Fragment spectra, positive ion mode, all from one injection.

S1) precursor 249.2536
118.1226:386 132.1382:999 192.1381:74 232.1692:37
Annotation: Small ions: 132.1382 C7H18NO+, 118.1226 C6H16NO+. No confident formula. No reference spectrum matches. Observed at 80.4 min.

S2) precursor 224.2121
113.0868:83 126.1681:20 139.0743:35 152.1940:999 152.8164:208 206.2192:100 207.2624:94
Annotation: The ion is C13H26N3+. A better scan would help confirm this. Some main peaks are unassigned, so the spectrum may be mixed. Observed at 79.2 min.

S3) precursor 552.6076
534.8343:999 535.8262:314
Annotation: Likely inorganic or metal-containing ion. A better scan would help confirm this. (p = 0.77). Observed at 79.1 min.

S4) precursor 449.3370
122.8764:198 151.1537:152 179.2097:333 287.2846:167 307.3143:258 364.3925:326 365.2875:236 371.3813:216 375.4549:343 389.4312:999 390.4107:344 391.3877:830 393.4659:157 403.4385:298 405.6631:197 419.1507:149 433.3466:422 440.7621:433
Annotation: Tentative composition C26H45N2O4+. A better scan would help confirm this. Some main peaks are unassigned, so the spectrum may be mixed. Observed at 80.4 min.

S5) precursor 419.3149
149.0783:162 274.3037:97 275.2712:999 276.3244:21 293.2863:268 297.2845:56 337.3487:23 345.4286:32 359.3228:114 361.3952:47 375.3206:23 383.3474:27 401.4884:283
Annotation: Tentative composition C26H43O4+. A better scan would help confirm this. Observed at 80.3 min.

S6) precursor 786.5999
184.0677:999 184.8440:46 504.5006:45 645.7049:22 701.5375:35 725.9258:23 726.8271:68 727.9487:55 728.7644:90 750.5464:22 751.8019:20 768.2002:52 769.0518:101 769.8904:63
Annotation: Tentative composition C44H85NO8P+. Observed at 80.5 min.

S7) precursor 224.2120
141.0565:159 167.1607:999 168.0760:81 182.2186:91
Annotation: The ion is C13H26N3+. A better scan would help confirm this. Some main peaks are unassigned, so the spectrum may be mixed. Observed at 80.2 min.

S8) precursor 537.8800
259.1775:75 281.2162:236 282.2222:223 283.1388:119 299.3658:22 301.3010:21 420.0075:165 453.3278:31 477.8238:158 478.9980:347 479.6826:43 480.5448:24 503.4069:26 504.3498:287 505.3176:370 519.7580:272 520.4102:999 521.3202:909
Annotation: Likely inorganic or metal-containing ion. A better scan would help confirm this. (p = 0.78). Observed at 80.1 min.

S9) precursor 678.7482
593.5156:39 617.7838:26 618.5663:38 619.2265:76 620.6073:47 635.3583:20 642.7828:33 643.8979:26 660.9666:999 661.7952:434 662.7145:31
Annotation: Likely inorganic or metal-containing ion. A better scan would help confirm this. (p = 0.76). Observed at 80.1 min.

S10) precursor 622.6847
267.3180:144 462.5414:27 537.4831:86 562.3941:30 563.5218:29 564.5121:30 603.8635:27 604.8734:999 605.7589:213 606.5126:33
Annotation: Tentative composition C42H88NO+. A better scan would help confirm this. Observed at 79.2 min.

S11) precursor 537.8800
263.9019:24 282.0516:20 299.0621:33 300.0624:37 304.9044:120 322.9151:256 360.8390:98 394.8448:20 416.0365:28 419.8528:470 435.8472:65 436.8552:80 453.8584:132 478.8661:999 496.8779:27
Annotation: Likely inorganic or metal-containing ion. (p = 0.80). Observed at 79.0 min.

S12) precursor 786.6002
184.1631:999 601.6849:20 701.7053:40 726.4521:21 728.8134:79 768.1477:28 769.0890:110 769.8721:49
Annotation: Tentative composition C44H85NO8P+. Some main peaks are unassigned, so the spectrum may be mixed. Observed at 79.4 min.

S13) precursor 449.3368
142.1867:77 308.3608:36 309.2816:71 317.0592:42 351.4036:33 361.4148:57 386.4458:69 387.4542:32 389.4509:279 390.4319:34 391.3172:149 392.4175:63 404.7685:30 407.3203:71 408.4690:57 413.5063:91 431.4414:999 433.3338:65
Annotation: Tentative composition C26H45N2O4+. A better scan would help confirm this. Some main peaks are unassigned, so the spectrum may be mixed. Observed at 79.3 min.

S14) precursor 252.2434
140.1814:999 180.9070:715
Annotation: The ion is C15H30N3+. A better scan would help confirm this. Some main peaks are unassigned, so the spectrum may be mixed. Observed at 80.0 min.

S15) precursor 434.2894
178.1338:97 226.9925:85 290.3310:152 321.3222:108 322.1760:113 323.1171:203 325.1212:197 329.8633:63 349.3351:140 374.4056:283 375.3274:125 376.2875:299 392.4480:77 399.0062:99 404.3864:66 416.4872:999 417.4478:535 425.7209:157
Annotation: Tentative composition C25H40NO5+. Some main peaks are unassigned, so the spectrum may be mixed. Observed at 79.8 min.

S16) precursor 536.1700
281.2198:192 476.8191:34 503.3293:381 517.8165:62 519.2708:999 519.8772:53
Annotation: Likely siloxane background ion. A better scan would help confirm this. (p = 0.93). Observed at 79.8 min.

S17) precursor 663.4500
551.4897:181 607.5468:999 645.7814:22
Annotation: The ion is C42H64O4P+. A better scan would help confirm this. Some main peaks are unassigned, so the spectrum may be mixed. Observed at 79.9 min.

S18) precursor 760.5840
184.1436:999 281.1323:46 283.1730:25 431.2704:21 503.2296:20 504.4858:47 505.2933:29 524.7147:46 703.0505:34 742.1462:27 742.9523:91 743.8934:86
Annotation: Tentative composition C42H83NO8P+. A better scan would help confirm this. Some main peaks are unassigned, so the spectrum may be mixed. Observed at 79.6 min.

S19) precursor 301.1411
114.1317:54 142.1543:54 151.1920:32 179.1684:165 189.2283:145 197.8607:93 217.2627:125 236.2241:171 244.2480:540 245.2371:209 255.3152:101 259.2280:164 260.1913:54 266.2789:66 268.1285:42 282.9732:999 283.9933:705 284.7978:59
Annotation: Tentative composition C16H22NaO4+. Another ion of the same compound would help confirm this. Observed at 79.2 min.

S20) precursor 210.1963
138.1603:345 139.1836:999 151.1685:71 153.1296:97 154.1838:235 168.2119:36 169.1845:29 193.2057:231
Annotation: The ion is C12H24N3+. A better scan would help confirm this. Some main peaks are unassigned, so the spectrum may be mixed. Observed at 79.3 min.

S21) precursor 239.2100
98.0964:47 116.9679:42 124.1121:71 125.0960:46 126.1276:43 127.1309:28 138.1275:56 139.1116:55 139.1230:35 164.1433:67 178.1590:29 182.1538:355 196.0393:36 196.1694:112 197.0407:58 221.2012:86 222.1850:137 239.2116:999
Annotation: C14H27N2O+; most likely C14H26N2O as [M+H]+. No structure assigned. (p = 0.71). Observed at 79.5 min.
Assigned peaks: 98.0964 = C6H12N+; 124.1121 = C8H14N+; 125.0960 = C8H13O+; 126.1276 = C8H16N+; 138.1275 = C9H16N+; 139.1116 = C9H15O+; 139.1230 = C8H15N2+; 164.1433 = C11H18N+ (C3H9NO lost); 178.1590 = C12H20N+ (C2H7NO lost); 182.1538 = C11H20NO+ (C3H7N lost); 196.1694 = C12H22NO+ (C2H5N lost); 221.2012 = C14H25N2+ (H2O lost); 222.1850 = C14H24NO+ (NH3 lost); 239.2116 = precursor

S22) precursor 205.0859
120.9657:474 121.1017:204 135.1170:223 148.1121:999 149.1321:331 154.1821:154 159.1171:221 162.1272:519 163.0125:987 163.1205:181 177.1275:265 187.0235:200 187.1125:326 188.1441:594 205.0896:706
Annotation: Small ions: 121.1017 C9H13+. No confident formula. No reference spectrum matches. Observed at 80.4 min.

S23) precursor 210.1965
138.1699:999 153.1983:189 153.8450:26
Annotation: The ion is C12H24N3+. A better scan would help confirm this. Some main peaks are unassigned, so the spectrum may be mixed. Observed at 80.2 min.

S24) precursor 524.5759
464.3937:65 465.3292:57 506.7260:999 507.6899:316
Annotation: Tentative composition C35H74NO+. Observed at 79.3 min.

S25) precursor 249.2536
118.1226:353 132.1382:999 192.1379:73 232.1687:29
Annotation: Small ions: 132.1382 C7H18NO+, 118.1226 C6H16NO+. No confident formula. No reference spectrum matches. Observed at 79.3 min.

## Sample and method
Sample origin: Homo sapiens
MS platform: LTQ Orbitrap Velos
Treatment: mock infection
Material: primary human airway epithelial cells
Method: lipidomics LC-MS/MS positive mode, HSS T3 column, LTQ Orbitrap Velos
Time: 48 h
Dataset: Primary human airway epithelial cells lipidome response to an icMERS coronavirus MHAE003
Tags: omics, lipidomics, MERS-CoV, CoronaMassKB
